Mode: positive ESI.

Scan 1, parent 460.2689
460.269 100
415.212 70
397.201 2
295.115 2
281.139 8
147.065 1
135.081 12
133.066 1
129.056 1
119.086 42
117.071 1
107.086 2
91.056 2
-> Tentative composition C26H38NO6+. Retention 0.6 min.
Peak formulas, by exact mass: 119.086 C9H11+; 135.081 C9H11O+; 281.139 C15H21O5+; 415.212 C24H31O6+; 460.269 C26H38NO6+ (precursor)

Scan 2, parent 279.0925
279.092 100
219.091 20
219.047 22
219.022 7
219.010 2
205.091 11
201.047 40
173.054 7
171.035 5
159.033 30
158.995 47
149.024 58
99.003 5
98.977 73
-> The ion is C18H16OP+. Much of the strong signal is not assigned to this ion. Retention 1.2 min.

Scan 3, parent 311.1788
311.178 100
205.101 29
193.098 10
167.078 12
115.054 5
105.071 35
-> Low-mass fragments fit 115.054 C9H7+, 105.071 C8H9+. Ranked ion formulas (unconfirmed): C16H27N2O2S+, score 0.18. Retention 1.7 min.

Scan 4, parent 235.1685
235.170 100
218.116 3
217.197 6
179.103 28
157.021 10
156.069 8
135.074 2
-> Tentative composition C15H23O2+. A better scan would help confirm this. Retention 1.7 min.

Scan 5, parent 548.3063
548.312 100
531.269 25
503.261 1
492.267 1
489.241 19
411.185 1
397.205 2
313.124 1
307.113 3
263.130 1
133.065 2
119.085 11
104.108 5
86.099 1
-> Low-mass fragments fit 119.085 C9H11+, 104.108 C5H14NO+. Commonly read as 104.108 (choline), though other structures fit. Retention 1.9 min.

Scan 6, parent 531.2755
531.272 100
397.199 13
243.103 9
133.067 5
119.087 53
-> Tentative composition C33H39O6+. Another ion of the same compound would help confirm this. Retention 2.4 min.

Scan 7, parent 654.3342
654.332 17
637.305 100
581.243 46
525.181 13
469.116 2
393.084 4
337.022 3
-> [M+NH4]+ of C33H50O8P2; best candidate, uncertain: CC(C)(C)c1ccc(OP2(=O)OCC3(CO2)COP(=O)(Oc2ccc(C(C)(C)C)cc2C(C)(C)C)OC3)c(C(C)(C)C)c1. Retention 2.5 min.
Candidates for C33H50O8P2 [M+NH4]+, with the chance of each: CC(C)(C)c1ccc(OP2(=O)OCC3(CO2)COP(=O)(Oc2ccc(C(C)(C)C)cc2C(C)(C)C)OC3)c(C(C)(C)C)c1: 0.63; not listed: 0.37
Peak formulas, by exact mass: 525.181 C25H35O8P2+; 581.243 C29H43O8P2+; 637.305 C33H51O8P2+; 654.332 C33H54NO8P2+ (precursor)

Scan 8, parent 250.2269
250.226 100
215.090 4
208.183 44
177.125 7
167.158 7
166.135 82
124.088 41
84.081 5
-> Ranked ion formulas (unconfirmed): C15H28N3+, score 0.72. If right, neutral C15H27N3, [M+H]+. Under C15H28N3+: assigned ions: 208.183 C12H22N3+, 166.135 C9H16N3+, 124.088 C6H10N3+, 84.081 C5H10N+. Retention 2.8 min.

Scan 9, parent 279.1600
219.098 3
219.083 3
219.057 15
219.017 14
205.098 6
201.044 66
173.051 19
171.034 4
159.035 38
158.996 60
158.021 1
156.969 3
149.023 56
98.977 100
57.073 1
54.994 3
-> Probably not a sample metabolite as such: calcium adduct ion, CaC10H27N2O4+. Retention 3.0 min.

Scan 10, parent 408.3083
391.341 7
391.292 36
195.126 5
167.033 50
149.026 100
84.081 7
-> C24H42NO4+; most likely C24H38O4 as [M+NH4]+. No structure assigned. Retention 3.0 min.

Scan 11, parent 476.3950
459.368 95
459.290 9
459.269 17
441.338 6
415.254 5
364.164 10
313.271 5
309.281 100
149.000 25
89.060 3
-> C26H54NO6+; most likely C26H50O6 as [M+NH4]+. No structure assigned. Retention 3.1 min.

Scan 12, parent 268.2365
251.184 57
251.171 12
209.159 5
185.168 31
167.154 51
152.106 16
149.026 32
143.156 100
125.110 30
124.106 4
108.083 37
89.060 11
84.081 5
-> Unknown. Retention 3.3 min.

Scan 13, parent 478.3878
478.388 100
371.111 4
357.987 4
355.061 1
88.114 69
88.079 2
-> Tentative composition C29H52NO4+. A better scan would help confirm this. Retention 3.3 min.

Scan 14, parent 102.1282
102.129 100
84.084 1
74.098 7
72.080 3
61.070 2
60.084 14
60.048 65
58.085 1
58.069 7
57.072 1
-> Tentative composition C6H16N+. Retention 3.5 min.

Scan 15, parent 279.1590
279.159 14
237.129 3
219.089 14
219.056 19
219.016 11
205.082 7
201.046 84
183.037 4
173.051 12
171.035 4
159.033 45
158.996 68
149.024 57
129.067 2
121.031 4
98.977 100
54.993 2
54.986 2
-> Probably not a sample metabolite as such: calcium adduct ion, CaC10H27N2O4+. Retention 3.6 min.

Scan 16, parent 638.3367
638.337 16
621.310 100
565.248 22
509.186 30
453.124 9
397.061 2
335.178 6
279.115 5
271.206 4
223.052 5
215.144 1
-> Tentative composition C33H54NO7P2+. Retention 4.7 min.
Candidates for C33H50O7P2 [M+NH4]+, with the chance of each: CC(C)(C)c1ccc(OP2OCC3(CO2)COP(=O)(Oc2ccc(C(C)(C)C)cc2C(C)(C)C)OC3)c(C(C)(C)C)c1: 0.37; not listed: 0.63
Peak formulas, by exact mass: 223.052 C11H12O3P+; 279.115 C15H20O3P+; 453.124 C21H27O7P2+; 509.186 C25H35O7P2+; 565.248 C29H43O7P2+; 621.310 C33H51O7P2+; 638.337 C33H54NO7P2+ (precursor)

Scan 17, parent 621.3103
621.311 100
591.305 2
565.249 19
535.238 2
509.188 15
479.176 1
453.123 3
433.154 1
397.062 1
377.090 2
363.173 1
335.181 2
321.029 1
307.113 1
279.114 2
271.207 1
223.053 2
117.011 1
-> C33H51O7P2+; most likely C33H50O7P2 as [M+H]+. No structure assigned. Retention 4.8 min.
Candidates for C33H50O7P2 [M+H]+, with the chance of each: CC(C)(C)c1ccc(OP2OCC3(CO2)COP(=O)(Oc2ccc(C(C)(C)C)cc2C(C)(C)C)OC3)c(C(C)(C)C)c1: 0.30; CC(C)(C)c1ccc(OP2(=O)OCC3(CO2)COP(=O)(c2ccc(C(C)(C)C)cc2C(C)(C)C)OC3)c(C(C)(C)C)c1 (in silico): 0.04; not listed: 0.66
Peak formulas, by exact mass: 223.053 C11H12O3P+; 271.207 C19H27O+; 321.029 C11H15O7P2+; 335.181 C26H23+; 377.090 C15H23O7P2+; 397.062 C17H19O7P2+; 433.154 C19H31O7P2+; 453.123 C21H27O7P2+; 479.176 C24H33O6P2+; 509.188 C25H35O7P2+; 535.238 C28H41O6P2+; 565.249 C29H43O7P2+; 591.305 C32H49O6P2+; 621.311 C33H51O7P2+ (precursor)

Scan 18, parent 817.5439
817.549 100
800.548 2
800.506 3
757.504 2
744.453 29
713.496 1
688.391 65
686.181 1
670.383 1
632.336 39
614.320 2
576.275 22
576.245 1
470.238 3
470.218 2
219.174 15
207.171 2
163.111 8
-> Tentative composition C48H73N4O7+. A better scan would help confirm this. Retention 5.0 min.

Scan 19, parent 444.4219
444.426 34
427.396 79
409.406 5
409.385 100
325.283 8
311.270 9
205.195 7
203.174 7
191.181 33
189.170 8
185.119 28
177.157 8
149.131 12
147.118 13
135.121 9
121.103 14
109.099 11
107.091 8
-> Tentative composition C30H54NO+. Retention 6.4 min.
Peak formulas, by exact mass: 147.118 C11H15+; 191.181 C14H23+; 205.195 C15H25+; 409.385 C30H49+; 427.396 C30H51O+; 444.426 C30H54NO+ (precursor)

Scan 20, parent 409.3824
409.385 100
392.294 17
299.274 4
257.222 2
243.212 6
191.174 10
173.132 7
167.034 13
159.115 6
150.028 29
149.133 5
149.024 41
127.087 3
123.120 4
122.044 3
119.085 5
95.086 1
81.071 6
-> Tentative composition C30H49+. The call may need more than this one scan. Retention 6.7 min.

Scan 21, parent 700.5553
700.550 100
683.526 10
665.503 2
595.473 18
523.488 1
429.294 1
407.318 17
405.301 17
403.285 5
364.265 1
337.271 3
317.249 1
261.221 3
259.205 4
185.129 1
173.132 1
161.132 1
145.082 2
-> Low-mass fragments fit 161.132 C12H17+. Retention 7.5 min.

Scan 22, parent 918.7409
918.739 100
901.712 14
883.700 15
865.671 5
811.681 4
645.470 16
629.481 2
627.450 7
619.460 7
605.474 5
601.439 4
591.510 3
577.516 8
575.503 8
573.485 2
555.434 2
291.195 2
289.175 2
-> Tentative composition C55H100NO9+. A better scan would help confirm this. Retention 7.8 min.
Peak formulas, by exact mass: 291.195 C18H27O3+; 555.434 C35H57NO4+•; 575.503 C37H67O4+; 601.439 C36H59NO6+•; 619.460 C37H63O7+; 627.450 C35H63O9+; 629.481 C39H65O6+; 811.681 C52H91O6+; 883.700 C55H95O8+; 901.712 C55H97O9+; 918.739 C55H100NO9+ (precursor)

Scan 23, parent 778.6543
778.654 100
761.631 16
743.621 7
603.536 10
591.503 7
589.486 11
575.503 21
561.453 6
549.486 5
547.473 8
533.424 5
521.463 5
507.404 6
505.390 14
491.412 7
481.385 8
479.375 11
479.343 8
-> Tentative composition C47H88NO7+. Retention 8.1 min.
Peak formulas, by exact mass: 479.375 C29H51O5+; 491.412 C31H55O4+; 505.390 C31H53O5+; 507.404 C31H55O5+; 533.424 C33H57O5+; 547.473 C35H63O4+; 549.486 C35H65O4+; 561.453 C35H61O5+; 575.503 C37H67O4+; 589.486 C37H65O5+; 591.503 C37H67O5+; 603.536 C39H71O4+; 743.621 C47H83O6+; 761.631 C47H85O7+; 778.654 C47H88NO7+ (precursor)

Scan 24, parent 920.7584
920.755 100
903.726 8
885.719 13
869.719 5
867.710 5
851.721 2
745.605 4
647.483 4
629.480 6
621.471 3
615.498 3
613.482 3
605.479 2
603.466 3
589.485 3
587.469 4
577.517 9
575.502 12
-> Tentative composition C55H102NO9+. Retention 8.2 min.
Peak formulas, by exact mass: 575.502 C37H67O4+; 577.517 C37H69O4+; 587.469 C37H63O5+; 589.485 C37H65O5+; 603.466 C37H63O6+; 605.479 C37H65O6+; 615.498 C39H67O5+; 621.471 C37H65O7+; 745.605 C46H81O7+; 851.721 C51H97NO8+•; 867.710 C55H95O7+; 885.719 C55H97O8+; 903.726 C55H99O9+; 920.755 C55H102NO9+ (precursor)

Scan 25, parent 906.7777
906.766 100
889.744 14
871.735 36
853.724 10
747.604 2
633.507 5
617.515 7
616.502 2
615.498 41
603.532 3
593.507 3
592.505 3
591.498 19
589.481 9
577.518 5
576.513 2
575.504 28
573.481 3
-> The ion is C55H104NO8+. Retention 8.3 min.

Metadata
Organism: Homo sapiens
Material: white adipose tissue
Treatment: vehicle control (untreated)
Method: positive ion mode
Title: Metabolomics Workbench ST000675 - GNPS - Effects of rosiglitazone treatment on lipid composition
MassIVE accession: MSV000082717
